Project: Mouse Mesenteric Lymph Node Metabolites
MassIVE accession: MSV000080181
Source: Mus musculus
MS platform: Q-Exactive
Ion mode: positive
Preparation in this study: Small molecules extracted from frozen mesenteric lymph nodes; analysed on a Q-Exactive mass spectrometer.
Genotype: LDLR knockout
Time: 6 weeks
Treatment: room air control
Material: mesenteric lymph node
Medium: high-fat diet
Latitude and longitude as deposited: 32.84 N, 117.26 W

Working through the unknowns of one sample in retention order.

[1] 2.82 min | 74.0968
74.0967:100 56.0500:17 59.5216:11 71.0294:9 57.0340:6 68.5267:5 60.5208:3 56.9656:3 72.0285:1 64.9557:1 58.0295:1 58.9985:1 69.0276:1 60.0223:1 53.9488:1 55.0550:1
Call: Ion formula probably C4H12N+.

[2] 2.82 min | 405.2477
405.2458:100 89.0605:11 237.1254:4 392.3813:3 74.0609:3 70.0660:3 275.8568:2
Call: Low-mass fragments fit 89.0605 C4H9O2+, 74.0609 C3H8NO+, 70.0660 C4H8N+.

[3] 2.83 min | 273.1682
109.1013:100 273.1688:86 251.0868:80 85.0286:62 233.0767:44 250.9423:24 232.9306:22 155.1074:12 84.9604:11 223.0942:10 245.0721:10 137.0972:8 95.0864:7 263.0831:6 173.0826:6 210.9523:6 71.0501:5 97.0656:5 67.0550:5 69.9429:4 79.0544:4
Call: Low-mass fragments fit 109.1013 C8H13+, 95.0864 C7H11+, 85.0286 C4H5O2+, 71.0501 C4H7O+.
